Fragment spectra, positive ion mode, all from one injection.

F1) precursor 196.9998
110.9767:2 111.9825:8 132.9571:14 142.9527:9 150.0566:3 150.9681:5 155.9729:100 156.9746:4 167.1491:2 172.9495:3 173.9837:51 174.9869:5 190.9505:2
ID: Likely inorganic or metal-containing ion. Confidence 0.80. Retention 2.9 min.

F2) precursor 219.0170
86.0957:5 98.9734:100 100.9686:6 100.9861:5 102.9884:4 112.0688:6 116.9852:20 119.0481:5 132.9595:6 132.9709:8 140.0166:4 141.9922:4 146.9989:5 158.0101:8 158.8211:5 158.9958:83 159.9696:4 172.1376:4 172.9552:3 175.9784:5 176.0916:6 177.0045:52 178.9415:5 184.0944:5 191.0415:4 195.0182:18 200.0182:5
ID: Likely metal adduct ion. Confidence 0.79. Retention 2.9 min.

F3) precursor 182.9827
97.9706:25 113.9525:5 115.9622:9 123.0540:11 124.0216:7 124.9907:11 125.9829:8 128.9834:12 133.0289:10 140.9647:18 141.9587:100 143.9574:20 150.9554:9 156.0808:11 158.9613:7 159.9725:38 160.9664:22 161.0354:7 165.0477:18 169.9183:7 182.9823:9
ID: Likely inorganic or metal-containing ion. A better scan would help confirm this. Confidence 0.74. Retention 2.9 min.

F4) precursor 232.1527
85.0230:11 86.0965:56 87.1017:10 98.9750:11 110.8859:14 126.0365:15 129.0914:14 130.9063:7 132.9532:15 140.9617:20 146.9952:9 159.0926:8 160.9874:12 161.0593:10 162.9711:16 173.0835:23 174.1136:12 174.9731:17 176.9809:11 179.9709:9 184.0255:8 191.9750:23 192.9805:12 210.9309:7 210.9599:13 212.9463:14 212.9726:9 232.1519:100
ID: Fragments with one fitting formula: 129.0914 C7H13O2+, 86.0965 C5H12N+. Commonly read as 86.0965 (leucine or isoleucine immonium), though other structures fit. No confident formula. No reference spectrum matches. Retention 2.9 min.

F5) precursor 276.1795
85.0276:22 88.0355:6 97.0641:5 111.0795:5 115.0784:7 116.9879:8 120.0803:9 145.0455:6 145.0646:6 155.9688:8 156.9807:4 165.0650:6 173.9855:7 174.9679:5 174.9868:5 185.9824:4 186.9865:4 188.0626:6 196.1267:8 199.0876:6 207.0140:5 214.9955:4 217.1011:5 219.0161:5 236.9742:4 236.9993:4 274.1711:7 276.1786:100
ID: Ion formula probably C13H26NO5+. A better scan would help confirm this. Retention 2.9 min.

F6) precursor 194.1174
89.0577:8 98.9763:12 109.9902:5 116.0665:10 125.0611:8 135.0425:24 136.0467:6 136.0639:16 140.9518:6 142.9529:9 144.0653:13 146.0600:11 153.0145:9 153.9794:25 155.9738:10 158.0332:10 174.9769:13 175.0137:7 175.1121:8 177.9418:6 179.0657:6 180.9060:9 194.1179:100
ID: Ion formula probably C11H16NO2+. A better scan would help confirm this. Retention 3.0 min.

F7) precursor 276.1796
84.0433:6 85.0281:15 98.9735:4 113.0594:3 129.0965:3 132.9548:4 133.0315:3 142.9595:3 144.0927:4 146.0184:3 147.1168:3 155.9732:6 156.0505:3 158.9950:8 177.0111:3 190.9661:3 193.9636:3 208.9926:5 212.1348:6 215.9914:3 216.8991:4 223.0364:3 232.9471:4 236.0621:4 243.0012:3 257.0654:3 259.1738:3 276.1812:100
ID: Ion formula probably C13H26NO5+. A better scan would help confirm this. Retention 3.0 min.

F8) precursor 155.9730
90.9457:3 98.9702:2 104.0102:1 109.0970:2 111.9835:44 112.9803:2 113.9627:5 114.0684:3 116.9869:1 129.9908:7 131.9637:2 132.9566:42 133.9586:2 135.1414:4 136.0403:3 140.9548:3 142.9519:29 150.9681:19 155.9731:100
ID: Likely inorganic or metal-containing ion. Confidence 0.80. Retention 3.0 min.

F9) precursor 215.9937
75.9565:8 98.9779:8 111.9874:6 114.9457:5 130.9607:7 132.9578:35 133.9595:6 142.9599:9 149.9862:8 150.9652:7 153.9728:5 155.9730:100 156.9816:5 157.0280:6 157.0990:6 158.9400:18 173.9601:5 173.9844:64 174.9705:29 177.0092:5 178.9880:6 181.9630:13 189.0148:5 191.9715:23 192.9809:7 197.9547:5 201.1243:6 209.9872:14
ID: Likely inorganic or metal-containing ion. A better scan would help confirm this. Confidence 0.78. Retention 3.0 min.

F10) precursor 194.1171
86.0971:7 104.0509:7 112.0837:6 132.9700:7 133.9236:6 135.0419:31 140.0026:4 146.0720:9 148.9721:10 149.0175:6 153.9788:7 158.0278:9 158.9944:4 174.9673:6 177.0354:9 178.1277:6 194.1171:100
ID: Likely formula C11H15NO2 ([M+H]+, ion C11H16NO2+). Retention 3.0 min.

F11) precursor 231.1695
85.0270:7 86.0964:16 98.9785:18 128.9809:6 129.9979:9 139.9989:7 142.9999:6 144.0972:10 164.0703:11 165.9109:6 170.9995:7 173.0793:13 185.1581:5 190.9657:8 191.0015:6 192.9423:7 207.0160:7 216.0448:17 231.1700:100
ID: Ion formula probably C11H23N2O3+. The call may need more than this one scan. Retention 3.0 min.

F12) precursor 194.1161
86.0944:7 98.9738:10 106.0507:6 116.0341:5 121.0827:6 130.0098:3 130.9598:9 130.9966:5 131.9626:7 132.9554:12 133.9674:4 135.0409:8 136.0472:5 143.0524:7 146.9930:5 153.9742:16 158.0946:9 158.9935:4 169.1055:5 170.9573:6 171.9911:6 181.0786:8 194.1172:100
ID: Ion formula probably C11H16NO2+. A better scan would help confirm this. Retention 3.0 min.

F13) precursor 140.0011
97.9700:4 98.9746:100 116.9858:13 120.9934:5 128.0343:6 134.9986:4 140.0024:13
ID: Ion formula probably C2H6NO4S+. Confidence 0.52. Retention 3.0 min.
Peak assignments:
- 98.9746: H3O4S+ (C2H3N lost)

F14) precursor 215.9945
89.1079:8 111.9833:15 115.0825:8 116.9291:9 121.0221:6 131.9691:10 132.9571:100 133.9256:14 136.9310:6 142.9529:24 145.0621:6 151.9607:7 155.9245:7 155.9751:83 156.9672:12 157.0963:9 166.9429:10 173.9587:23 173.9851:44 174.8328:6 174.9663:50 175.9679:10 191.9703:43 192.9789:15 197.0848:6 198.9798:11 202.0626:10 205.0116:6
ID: Likely inorganic or metal-containing ion. A better scan would help confirm this. Confidence 0.78. Retention 3.0 min.

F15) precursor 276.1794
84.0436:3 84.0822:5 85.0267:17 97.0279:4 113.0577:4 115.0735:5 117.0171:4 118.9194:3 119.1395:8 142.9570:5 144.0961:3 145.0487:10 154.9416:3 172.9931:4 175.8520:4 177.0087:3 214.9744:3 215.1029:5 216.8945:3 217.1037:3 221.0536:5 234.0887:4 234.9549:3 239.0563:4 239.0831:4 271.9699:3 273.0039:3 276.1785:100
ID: Composition C13H26NO5+; not identified further. A better scan would help confirm this. Retention 3.0 min.

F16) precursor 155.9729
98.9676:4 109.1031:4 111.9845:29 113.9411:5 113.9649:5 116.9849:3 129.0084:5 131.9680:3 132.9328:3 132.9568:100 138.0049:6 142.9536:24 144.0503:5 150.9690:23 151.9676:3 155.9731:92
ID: Likely inorganic or metal-containing ion. Confidence 0.80. Retention 3.0 min.

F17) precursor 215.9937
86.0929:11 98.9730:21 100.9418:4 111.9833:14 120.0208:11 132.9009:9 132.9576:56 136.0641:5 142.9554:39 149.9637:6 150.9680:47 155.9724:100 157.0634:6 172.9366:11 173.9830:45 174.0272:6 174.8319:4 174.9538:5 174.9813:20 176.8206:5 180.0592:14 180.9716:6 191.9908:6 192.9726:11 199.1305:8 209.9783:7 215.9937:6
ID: Likely inorganic or metal-containing ion. Confidence 0.80. Retention 3.0 min.

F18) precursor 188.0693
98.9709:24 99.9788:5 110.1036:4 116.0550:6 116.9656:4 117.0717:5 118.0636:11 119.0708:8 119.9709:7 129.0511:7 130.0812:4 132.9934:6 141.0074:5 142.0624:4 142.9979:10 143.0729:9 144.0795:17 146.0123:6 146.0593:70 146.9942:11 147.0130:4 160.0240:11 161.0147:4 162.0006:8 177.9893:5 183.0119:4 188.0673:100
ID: Neutral losses: C2H2O to 146.0593, CO2 to 144.0795. No confident formula. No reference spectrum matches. Retention 3.0 min.

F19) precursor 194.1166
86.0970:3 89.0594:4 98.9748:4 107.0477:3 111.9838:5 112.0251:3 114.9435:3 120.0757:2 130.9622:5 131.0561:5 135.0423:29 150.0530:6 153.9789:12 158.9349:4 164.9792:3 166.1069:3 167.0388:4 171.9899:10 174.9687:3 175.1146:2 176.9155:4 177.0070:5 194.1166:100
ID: Likely formula C11H15NO2 ([M+H]+, ion C11H16NO2+). Retention 3.0 min.

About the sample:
Organism: Mus musculus
Instrument: Bruker impact HD (Q-TOF)
Study design: Maternal and fetal metabolites of pregnant mice at embryonic day 16.5 were profiled by LC-MS.
Time: embryonic day 16.5
Data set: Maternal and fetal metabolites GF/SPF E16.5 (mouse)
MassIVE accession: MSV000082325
